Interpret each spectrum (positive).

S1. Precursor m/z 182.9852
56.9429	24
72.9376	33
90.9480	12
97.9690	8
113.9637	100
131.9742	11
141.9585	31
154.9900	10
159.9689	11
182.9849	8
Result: Reads as inorganic or metal-containing ion. Estimated probability 0.80. Retention 53.9 min.

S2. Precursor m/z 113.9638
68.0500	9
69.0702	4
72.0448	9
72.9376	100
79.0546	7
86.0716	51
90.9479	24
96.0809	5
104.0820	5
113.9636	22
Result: Likely iron adduct ion: FeC2H4NO+. Estimated probability 0.97. Retention 53.9 min.

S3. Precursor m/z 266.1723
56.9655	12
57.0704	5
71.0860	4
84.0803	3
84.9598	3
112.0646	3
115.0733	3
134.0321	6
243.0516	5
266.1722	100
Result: Low-mass fragments fit 84.0803 C5H10N+, 71.0860 C5H11+. Possible markers: 84.0803 (lysine or pipecolate immonium). Retention 53.9 min.

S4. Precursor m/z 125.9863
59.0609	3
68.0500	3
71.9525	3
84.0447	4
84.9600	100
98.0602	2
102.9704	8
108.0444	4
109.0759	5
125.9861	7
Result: Likely calcium adduct ion: CaC3H4NO2+. Estimated probability 0.65. Retention 54.0 min.

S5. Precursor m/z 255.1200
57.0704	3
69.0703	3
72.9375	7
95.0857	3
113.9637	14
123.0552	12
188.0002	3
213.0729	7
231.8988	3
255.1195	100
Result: Neutral losses: C3H6 to 213.0729. Low-mass fragments fit 123.0552 C6H7N2O+, 95.0857 C7H11+, 69.0703 C5H9+, 57.0704 C4H9+. Retention 54.0 min.

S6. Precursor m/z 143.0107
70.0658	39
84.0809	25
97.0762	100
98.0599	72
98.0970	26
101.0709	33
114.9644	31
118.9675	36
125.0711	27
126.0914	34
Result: No confident match or formula. Retention 54.1 min.

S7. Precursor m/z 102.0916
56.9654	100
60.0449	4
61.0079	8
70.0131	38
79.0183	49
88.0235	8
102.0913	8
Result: Ion formula probably C5H12NO+. Another ion of the same compound would help confirm this. Some main peaks are unassigned, so the spectrum may be mixed. Retention 54.1 min.

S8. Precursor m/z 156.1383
58.0657	100	C3H8N+ loss of C6H10O
72.9376	33
73.9380	15
83.0495	8	C5H7O+ loss of C4H11N
90.9479	9
113.9637	24
114.0662	8
114.9659	20
132.9759	4
156.1380	22	precursor
Result: Likely Triacetonamine, CC1(C)CC(=O)CC(C)(C)N1 (C9H17NO, [M+H]+). Likely class: Piperidines. Estimated probability 0.88. Retention 54.1 min.
Chance of each structure for C9H17NO [M+H]+: Triacetonamine, CC1(C)CC(=O)CC(C)(C)N1 (0.88) | none of these (0.12)

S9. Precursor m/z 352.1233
60.0452	21	C2H6NO+
72.0812	16	C4H10N+
121.0283	53	C7H5O2+
151.0387	16	C8H7O3+
167.0338	24	C8H7O4+
179.0324	20
196.0607	14
197.0445	20
274.0911	100
334.1115	23
Result: Likely formula C13H21NO10 ([M+H]+, ion C13H22NO10+). Likely class: Organooxygen compounds. Estimated probability 0.94. Retention 54.2 min.
Chance of each structure for C13H21NO10 [M+H]+: N-Acetyl-9-O-acetylneuraminic acid, CC(=O)NC1C(O)CC(O)(C(=O)O)OC1C(O)C(O)COC(C)=O (0.28) | CC(=O)NC1C(OC(C)=O)CC(O)(C(=O)O)OC1C(O)C(O)CO (0.12) | 7-O-Acetyl-N-acetylneuraminic acid, CC(=O)NC1C(O)CC(O)(C(=O)O)OC1C(OC(C)=O)C(O)CO (0.07) | CC(=O)NC1C(O)CC(OC(C)=O)(C(=O)O)OC1C(O)C(O)CO (0.04) | CC(=O)N(C(C)=O)C1C(O)CC(O)(C(=O)O)OC1C(O)C(O)CO (0.03) | none of these (0.46)

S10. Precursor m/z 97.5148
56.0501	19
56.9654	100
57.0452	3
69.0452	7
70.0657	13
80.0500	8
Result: Not annotated. Retention 54.2 min.

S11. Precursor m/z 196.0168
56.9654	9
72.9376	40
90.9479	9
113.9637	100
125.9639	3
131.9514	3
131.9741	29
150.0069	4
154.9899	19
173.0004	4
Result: Reads as inorganic or metal-containing ion. Estimated probability 0.80. Retention 54.2 min.

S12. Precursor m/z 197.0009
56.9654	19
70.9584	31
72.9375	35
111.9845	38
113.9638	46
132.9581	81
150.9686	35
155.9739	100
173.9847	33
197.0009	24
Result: Reads as inorganic or metal-containing ion. Estimated probability 0.80. Retention 54.2 min.

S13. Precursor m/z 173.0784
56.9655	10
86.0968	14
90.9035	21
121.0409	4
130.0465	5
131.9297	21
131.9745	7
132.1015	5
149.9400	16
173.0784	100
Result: Not annotated. Retention 54.2 min.

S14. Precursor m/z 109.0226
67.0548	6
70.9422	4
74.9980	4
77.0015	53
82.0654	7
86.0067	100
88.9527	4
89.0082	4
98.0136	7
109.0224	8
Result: Unknown. Retention 54.2 min.

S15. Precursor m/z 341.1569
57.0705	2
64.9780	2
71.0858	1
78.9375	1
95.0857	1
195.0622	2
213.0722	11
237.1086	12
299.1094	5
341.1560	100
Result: Neutral losses: C3H6 to 299.1094. Low-mass fragments fit 95.0857 C7H11+, 71.0858 C5H11+. Retention 54.3 min.

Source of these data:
Mass spectrometer: Q Exactive Plus
Sample: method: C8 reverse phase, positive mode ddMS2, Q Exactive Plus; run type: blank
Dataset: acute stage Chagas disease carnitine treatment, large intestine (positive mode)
